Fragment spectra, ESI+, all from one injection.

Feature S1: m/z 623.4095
- S (over 30%): 451.266 157.101 531.347 [C35H47O4+] 119.086 [C9H11+] 109.101 [C8H13+] 105.070 [C8H9+] 165.091 [C10H13O2+] 221.153 [C14H21O2+] 121.101 [C9H13+] 203.143 [C14H19O+] 171.117 [C13H15+] 133.101 [C10H13+] 143.086 [C11H11+] 151.075 [C9H11O2+] 263.180 [C20H23+] 145.101 [C11H13+] 209.132 [C16H17+] 93.070 [C7H9+]
What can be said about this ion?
Tentative composition C42H55O4+. This ion alone may not settle the call. Elutes at 10.7 min.

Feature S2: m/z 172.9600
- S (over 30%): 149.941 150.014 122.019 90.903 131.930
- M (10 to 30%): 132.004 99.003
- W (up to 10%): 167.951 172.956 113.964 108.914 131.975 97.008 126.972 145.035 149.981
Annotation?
Reads as inorganic or metal-containing ion. Elutes at 13.1 min.

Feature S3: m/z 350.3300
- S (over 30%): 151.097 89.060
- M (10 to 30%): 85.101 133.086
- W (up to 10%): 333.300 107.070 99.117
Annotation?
Fragments with one fitting formula: 133.086 C6H13O3+, 107.070 C4H11O3+, 89.060 C4H9O2+, 85.101 C6H13+. Commonly read as 133.086 (polyethylene glycol unit), 89.060 (polyethylene glycol unit), though other structures fit. No confident formula. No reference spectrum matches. Elutes at 11.0 min.

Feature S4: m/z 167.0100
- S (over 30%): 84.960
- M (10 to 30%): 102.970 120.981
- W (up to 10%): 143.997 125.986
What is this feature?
Reads as calcium adduct ion (CaC3H8N2O2Na+). Elutes at 13.1 min.

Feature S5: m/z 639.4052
- S (over 30%): 639.408 [C42H55O5+ precursor] 149.096 [C10H13O+]
- M (10 to 30%): 215.143 [C15H19O+] 121.101 [C9H13+]
- W (up to 10%): 223.112 [C16H15O+] 221.154 [C14H21O2+] 281.189 203.143 [C14H19O+] 165.091 [C10H13O2+] 547.343 [C35H47O5+] 255.175 [C18H23O+] 185.096 [C13H13O+] 345.222 [C25H29O+] 105.070 [C8H9+] 119.085 [C9H11+] 293.190 147.080 173.097
What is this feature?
Tentative composition C42H55O5+. Elutes at 10.6 min.

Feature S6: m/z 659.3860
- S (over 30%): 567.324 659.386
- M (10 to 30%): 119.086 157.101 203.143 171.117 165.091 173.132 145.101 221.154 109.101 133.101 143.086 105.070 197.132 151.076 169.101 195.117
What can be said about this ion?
Fragments with one fitting formula: 173.132 C13H17+, 171.117 C13H15+, 169.101 C13H13+, 151.076 C9H11O2+, 145.101 C11H13+, 143.086 C11H11+, 133.101 C10H13+, 119.086 C9H11+, 109.101 C8H13+, 105.070 C8H9+. Formula candidates: C31H55N4O11+ (score 0.22, explains 96%); C41H56O5P+ (score 0.22, explains 96%). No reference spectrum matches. Elutes at 10.9 min.

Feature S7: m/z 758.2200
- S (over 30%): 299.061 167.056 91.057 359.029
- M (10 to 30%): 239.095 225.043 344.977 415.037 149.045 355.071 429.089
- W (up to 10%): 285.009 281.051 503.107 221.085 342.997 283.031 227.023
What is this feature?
Reads as siloxane background ion. Elutes at 12.8 min.

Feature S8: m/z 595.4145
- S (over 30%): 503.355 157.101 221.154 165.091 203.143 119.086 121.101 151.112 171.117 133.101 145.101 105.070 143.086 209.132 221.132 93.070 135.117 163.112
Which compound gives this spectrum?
Fragments with one fitting formula: 171.117 C13H15+, 163.112 C11H15O+, 151.112 C10H15O+, 145.101 C11H13+, 143.086 C11H11+, 135.117 C10H15+, 133.101 C10H13+, 121.101 C9H13+, 119.086 C9H11+, 105.070 C8H9+, 93.070 C7H9+. No confident formula. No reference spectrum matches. Elutes at 10.6 min.

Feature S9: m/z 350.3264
- S (over 30%): 89.060 151.097 [C6H15O4+]
- M (10 to 30%): 133.086 85.101 [C6H13+] 333.299 [C19H41O4+]
- W (up to 10%): 107.070 [C4H11O3+]
Best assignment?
Tentatively 2-[2-(2-tridecoxyethoxy)ethoxy]ethanol, CCCCCCCCCCCCCOCCOCCOCCO or a related isomer (C19H40O4, [M+NH4]+). Likely class: Organooxygen compounds. Elutes at 11.1 min.
Chance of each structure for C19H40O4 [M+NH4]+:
  2-[2-(2-tridecoxyethoxy)ethoxy]ethanol, CCCCCCCCCCCCCOCCOCCOCCO (0.56)
  2-[2-[2-(11-methyldodecoxy)ethoxy]ethoxy]ethanol, CC(C)CCCCCCCCCCOCCOCCOCCO (0.07)
  something else (0.37)

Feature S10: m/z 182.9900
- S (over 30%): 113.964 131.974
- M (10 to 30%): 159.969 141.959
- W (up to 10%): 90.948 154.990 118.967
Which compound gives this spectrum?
Reads as inorganic or metal-containing ion. Elutes at 10.9 min.

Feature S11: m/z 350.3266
- S (over 30%): 151.097 [C6H15O4+] 89.060 85.101 [C6H13+]
- M (10 to 30%): 333.301 [C19H41O4+] 133.086 185.154 [C11H21O2+]
- W (up to 10%): 99.117 [C7H15+] 107.070 [C4H11O3+] 113.133 304.261
Annotation?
Tentatively 2-[2-(2-tridecoxyethoxy)ethoxy]ethanol, CCCCCCCCCCCCCOCCOCCOCCO or a related isomer (C19H40O4, [M+NH4]+). Elutes at 10.8 min.
Chance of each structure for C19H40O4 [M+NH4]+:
  2-[2-(2-tridecoxyethoxy)ethoxy]ethanol, CCCCCCCCCCCCCOCCOCCOCCO (0.57)
  something else (0.43)

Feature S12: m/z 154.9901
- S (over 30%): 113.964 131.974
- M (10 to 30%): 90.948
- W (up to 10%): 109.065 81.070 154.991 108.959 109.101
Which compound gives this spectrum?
Reads as iron adduct ion (FeC4H7N2O+). Elutes at 10.7 min.

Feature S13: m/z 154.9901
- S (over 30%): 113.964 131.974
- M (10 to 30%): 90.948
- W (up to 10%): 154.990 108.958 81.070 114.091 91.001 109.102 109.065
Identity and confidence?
Reads as iron adduct ion (FeC4H7N2O+). Elutes at 10.9 min.

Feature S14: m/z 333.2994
- S (over 30%): 89.060 151.097 [C6H15O4+] 85.101 [C6H13+]
- M (10 to 30%): 133.086 221.121
- W (up to 10%): 203.110 107.070 [C4H11O3+] 104.968 161.100
Annotation?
Tentatively 2-[2-(2-tridecoxyethoxy)ethoxy]ethanol, CCCCCCCCCCCCCOCCOCCOCCO or a related isomer (C19H40O4, [M+H]+). Likely class: Organooxygen compounds. Elutes at 10.9 min.
Chance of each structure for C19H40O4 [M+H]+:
  2-[2-(2-tridecoxyethoxy)ethoxy]ethanol, CCCCCCCCCCCCCOCCOCCOCCO (0.64)
  something else (0.36)

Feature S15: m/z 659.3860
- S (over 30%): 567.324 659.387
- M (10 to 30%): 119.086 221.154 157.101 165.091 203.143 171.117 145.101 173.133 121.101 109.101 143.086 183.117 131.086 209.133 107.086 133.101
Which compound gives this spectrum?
Fragments with one fitting formula: 173.133 C13H17+, 171.117 C13H15+, 145.101 C11H13+, 143.086 C11H11+, 133.101 C10H13+, 131.086 C10H11+, 121.101 C9H13+, 119.086 C9H11+, 109.101 C8H13+, 107.086 C8H11+. Formula candidates: C41H56O5P+ (score 0.21, explains 100%); C31H55N4O11+ (score 0.18, explains 100%). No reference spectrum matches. Elutes at 10.7 min.

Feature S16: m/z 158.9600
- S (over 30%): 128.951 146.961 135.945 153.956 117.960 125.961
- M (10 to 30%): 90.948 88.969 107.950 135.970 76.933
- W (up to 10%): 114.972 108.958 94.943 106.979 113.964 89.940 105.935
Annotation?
Reads as inorganic or metal-containing ion. Elutes at 13.1 min.

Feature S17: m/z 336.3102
- S (over 30%): 151.097 [C6H15O4+] 89.060 319.284 [C18H39O4+] 85.101 [C6H13+]
- M (10 to 30%): 133.086 243.232 [C15H31O2+] 185.190
- W (up to 10%): 125.133 [C9H17+] 117.091 [C6H13O2+] 83.086 [C6H11+] 99.117 [C7H15+] 107.070 97.101 129.127 220.141
Which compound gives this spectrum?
[M+NH4]+ of C18H38O4; probably Triethylene Glycol Monododecyl Ether, CCCCCCCCCCCCOCCOCCOCCO or a near isomer. Likely class: Organooxygen compounds. Elutes at 10.7 min.
Chance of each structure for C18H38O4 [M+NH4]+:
  Triethylene Glycol Monododecyl Ether, CCCCCCCCCCCCOCCOCCOCCO (0.71)
  2-[2-[2-(10-methylundecoxy)ethoxy]ethoxy]ethanol, CC(C)CCCCCCCCCOCCOCCOCCO (0.06)
  2-[2-[2-(3-methylundecoxy)ethoxy]ethoxy]ethanol, CCCCCCCCC(C)CCOCCOCCOCCO (0.05)
  2-[2-[2-(9-methylundecoxy)ethoxy]ethoxy]ethanol, CCC(C)CCCCCCCCOCCOCCOCCO (0.04)
  2-[2-[2-(5-methylundecoxy)ethoxy]ethoxy]ethanol, CCCCCCC(C)CCCCOCCOCCOCCO (0.03)
  something else (0.11)

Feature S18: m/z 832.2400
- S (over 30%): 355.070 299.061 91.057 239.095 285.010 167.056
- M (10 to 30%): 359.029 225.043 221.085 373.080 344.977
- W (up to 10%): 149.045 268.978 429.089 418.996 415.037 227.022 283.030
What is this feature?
Reads as siloxane background ion. Elutes at 11.7 min.

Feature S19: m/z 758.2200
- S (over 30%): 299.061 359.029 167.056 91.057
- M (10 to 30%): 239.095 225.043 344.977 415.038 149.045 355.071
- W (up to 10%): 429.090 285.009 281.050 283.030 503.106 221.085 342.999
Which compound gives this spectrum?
Reads as siloxane background ion. Elutes at 13.0 min.

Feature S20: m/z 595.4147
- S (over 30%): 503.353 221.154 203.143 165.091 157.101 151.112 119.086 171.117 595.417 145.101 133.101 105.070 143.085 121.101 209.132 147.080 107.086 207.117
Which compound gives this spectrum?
Formula candidates: C41H55O3+ (score 0.82, explains 100%). Top candidate: [M+H]+ of C41H54O3. Under C41H55O3+: main product ions: 503.353 C34H47O3+, 221.154 C14H21O2+, 209.132 C16H17+, 207.117 C16H15+, 203.143 C14H19O+, 171.117 C13H15+, 165.091 C10H13O2+, 151.112 C10H15O+, 147.080 C10H11O+, 145.101 C11H13+, 143.085 C11H11+, 133.101 C10H13+, 121.101 C9H13+, 119.086 C9H11+, 107.086 C8H11+, 105.070 C8H9+. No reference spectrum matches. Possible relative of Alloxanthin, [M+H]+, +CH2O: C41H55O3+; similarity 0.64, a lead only. Elutes at 10.8 min.

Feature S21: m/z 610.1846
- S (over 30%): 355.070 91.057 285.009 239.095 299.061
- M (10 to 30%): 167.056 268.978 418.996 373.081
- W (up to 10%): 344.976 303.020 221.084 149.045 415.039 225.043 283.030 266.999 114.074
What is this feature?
Reads as siloxane background ion. Elutes at 12.4 min.

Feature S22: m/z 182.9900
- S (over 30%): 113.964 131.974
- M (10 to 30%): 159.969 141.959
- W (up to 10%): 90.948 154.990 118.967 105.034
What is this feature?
Reads as inorganic or metal-containing ion. Elutes at 10.8 min.

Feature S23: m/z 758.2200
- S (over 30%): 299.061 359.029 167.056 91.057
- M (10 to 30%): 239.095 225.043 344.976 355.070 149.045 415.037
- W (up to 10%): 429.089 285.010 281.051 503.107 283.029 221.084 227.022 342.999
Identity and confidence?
Reads as siloxane background ion. Elutes at 12.7 min.

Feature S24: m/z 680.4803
- S (over 30%): 495.266 [C30H40O4P+] 439.204 [C26H32O4P+] 607.392 [C38H56O4P+] 551.329 [C34H48O4P+] 663.455 [C42H64O4P+] 383.141 [C22H24O4P+]
- M (10 to 30%): 327.077 [C18H16O4P+]
Which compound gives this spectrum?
[M+NH4]+ of C42H63O4P, probably Tris(2,4-di-tert-butylphenyl)phosphate, CC(C)(C)c1ccc(OP(=O)(Oc2ccc(C(C)(C)C)cc2C(C)(C)C)Oc2ccc(C(C)(C)C)cc2C(C)(C)C)c(C(C)(C)C)c1. Likely class: Organic phosphoric acids and derivatives. Elutes at 11.6 min.
Chance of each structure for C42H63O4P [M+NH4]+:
  Tris(2,4-di-tert-butylphenyl)phosphate, CC(C)(C)c1ccc(OP(=O)(Oc2ccc(C(C)(C)C)cc2C(C)(C)C)Oc2ccc(C(C)(C)C)cc2C(C)(C)C)c(C(C)(C)C)c1 (0.84)
  something else (0.16)

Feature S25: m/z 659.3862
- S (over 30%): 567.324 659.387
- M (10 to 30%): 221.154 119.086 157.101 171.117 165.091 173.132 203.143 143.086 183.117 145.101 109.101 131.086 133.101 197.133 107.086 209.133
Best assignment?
Fragments with one fitting formula: 173.132 C13H17+, 171.117 C13H15+, 165.091 C10H13O2+, 145.101 C11H13+, 143.086 C11H11+, 133.101 C10H13+, 131.086 C10H11+, 119.086 C9H11+, 109.101 C8H13+, 107.086 C8H11+. Formula candidates: C31H55N4O11+ (score 0.16, explains 100%); C41H56O5P+ (score 0.14, explains 100%). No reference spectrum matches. Elutes at 10.8 min.

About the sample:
Source given for the study: environmental samples
Mass spectrometer: Q Exactive
Run details: material: seawater dissolved organic matter; extract: PPL solid-phase extraction, methanol elution; latitude and longitude as deposited: 34.85 N, 121.54 W; method: C18 reverse phase, positive ESI, Q Exactive
Data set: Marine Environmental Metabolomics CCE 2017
